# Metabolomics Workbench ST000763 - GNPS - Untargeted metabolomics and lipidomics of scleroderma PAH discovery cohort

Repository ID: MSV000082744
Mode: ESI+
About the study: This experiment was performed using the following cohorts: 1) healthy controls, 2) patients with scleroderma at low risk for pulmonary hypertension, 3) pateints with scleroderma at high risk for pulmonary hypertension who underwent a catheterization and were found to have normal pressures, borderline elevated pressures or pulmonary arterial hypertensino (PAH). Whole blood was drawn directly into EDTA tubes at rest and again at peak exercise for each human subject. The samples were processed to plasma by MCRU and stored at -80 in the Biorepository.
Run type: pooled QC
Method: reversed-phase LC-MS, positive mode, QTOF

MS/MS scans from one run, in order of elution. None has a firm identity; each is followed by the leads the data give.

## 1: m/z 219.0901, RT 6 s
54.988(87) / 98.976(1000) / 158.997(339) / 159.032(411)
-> Likely metal adduct ion.

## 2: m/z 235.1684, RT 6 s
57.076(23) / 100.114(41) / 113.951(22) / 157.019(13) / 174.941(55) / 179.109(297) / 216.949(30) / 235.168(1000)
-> Composition C15H23O2+; not identified further. A better scan would help confirm this.

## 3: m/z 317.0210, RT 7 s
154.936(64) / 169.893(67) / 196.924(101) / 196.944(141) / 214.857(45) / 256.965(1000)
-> Likely inorganic or metal-containing ion.

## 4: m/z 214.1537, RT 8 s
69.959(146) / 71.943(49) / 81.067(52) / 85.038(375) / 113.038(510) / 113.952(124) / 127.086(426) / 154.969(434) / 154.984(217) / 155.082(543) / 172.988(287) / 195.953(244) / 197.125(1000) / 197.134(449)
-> By mass alone: 155.082 C7H11N2O2+.

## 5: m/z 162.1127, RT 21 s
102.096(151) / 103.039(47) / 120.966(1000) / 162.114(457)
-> Tentative composition C7H16NO3+. A better scan would help confirm this. Much of the strong signal is not assigned to this ion.

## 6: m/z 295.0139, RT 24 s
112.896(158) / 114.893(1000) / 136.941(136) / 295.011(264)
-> Likely inorganic or metal-containing ion.

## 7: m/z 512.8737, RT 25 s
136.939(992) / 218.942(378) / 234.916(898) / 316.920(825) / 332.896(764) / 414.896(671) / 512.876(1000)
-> Likely inorganic or metal-containing ion.

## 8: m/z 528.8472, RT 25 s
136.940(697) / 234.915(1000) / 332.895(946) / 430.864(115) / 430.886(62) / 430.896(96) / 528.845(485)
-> Likely inorganic or metal-containing ion.

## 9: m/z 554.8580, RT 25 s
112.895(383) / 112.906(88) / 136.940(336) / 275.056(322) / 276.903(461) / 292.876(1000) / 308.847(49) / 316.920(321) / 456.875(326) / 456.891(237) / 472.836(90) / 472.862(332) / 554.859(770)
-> Likely inorganic or metal-containing ion.

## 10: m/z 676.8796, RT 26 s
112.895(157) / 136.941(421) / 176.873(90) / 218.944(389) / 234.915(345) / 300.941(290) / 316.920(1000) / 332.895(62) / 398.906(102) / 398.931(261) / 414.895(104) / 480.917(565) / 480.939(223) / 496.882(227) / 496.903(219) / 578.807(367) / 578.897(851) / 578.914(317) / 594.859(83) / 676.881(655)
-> Likely inorganic or metal-containing ion.

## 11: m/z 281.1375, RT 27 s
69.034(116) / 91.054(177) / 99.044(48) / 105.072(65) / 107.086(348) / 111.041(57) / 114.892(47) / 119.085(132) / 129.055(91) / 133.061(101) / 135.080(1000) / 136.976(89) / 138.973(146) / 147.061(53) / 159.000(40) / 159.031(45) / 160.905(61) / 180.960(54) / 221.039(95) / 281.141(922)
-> Ranked ion formulas (unconfirmed): C15H21O5+ 0.67. The first would be C15H20O5 as [M+H]+. Under C15H21O5+: assigned ions: 135.080 C9H11O+, 129.055 C6H9O3+, 119.085 C9H11+, 107.086 C8H11+, 99.044 C5H7O2+, 91.054 C7H7+, 69.034 C4H5O+. Mass differences fit C6H10O4 to 135.080, C6H10O5 to 119.085.

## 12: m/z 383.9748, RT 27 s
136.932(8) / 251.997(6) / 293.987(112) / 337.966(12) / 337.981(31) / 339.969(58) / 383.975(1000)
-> Likely inorganic or metal-containing ion.

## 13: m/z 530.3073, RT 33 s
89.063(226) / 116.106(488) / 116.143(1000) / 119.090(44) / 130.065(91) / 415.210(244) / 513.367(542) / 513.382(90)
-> By mass alone: 130.065 C9H8N+, 116.143 C7H18N+.

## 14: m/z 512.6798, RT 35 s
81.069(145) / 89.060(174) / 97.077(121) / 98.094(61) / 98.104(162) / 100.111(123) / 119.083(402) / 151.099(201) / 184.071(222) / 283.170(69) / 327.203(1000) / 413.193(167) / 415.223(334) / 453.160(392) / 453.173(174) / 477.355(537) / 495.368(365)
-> By mass alone: 97.077 C5H9N2+, 89.060 C4H9O2+.

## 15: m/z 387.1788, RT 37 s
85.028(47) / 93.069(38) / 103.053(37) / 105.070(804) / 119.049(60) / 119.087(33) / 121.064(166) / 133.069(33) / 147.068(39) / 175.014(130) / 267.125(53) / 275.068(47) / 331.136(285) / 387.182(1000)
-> Tentatively Cc1ccc(C2OC3COC(c4ccc(C)cc4)OC3C(C(O)CO)O2)cc1 (C22H26O6, [M+H]+). A better scan would help confirm this.
Annotated peaks: 85.028 = C4H5O2+; 105.070 = C8H9+; 119.049 = C8H7O+; 119.087 = C9H11+; 387.182 = C22H27O6+ precursor
Chance of each structure for C22H26O6 [M+H]+: 0.56 Cc1ccc(C2OC3COC(c4ccc(C)cc4)OC3C(C(O)CO)O2)cc1; 0.04 Cc1ccc(COC2OC3COC(c4ccc(C)cc4)OC3C(O)C2O)cc1; 0.40 not listed

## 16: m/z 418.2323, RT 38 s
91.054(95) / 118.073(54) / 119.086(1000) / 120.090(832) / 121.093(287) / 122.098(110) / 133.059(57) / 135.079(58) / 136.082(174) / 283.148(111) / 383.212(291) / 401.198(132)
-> By mass alone: 119.086 C9H11+, 91.054 C7H7+.

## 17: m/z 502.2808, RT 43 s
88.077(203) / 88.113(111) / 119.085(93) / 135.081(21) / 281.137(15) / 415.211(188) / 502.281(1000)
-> By mass alone: 135.081 C9H11O+, 119.085 C9H11+, 88.113 C5H14N+.

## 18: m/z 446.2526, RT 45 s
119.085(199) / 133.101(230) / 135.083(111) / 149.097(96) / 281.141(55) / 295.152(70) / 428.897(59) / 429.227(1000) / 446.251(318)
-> Tentative composition C25H36NO6+. Another ion of the same compound would help confirm this.
Annotated peaks: 119.085 = C9H11+; 133.101 = C10H13+; 149.097 = C10H13O+; 429.227 = C25H33O6+ loss of NH3; 446.251 = C25H36NO6+ precursor

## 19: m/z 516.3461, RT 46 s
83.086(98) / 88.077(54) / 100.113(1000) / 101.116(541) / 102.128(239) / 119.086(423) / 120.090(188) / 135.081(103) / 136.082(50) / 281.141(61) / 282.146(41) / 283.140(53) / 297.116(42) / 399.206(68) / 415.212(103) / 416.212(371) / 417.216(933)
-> By mass alone: 135.081 C9H11O+, 119.086 C9H11+, 102.128 C6H16N+, 100.113 C6H14N+, 83.086 C6H11+.

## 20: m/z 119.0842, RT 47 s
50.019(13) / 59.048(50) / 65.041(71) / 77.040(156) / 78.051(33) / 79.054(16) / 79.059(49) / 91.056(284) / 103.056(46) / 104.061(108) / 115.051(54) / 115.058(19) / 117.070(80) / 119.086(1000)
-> By mass alone: 117.070 C9H9+, 79.054 C6H7+.

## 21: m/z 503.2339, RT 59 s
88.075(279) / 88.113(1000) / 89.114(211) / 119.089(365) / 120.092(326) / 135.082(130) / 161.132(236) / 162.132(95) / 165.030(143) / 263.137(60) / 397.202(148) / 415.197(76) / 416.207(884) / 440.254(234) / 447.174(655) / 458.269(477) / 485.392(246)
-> Mass differences fit C4H8 to 447.174. By mass alone: 161.132 C12H17+, 88.113 C5H14N+, 88.075 C4H10NO+.

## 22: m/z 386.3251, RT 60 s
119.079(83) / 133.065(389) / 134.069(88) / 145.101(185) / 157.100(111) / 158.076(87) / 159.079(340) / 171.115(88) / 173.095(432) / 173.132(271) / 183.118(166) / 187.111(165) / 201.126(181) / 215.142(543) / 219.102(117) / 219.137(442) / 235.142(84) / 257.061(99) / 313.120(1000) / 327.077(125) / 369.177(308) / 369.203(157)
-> By mass alone: 173.132 C13H17+, 145.101 C11H13+.
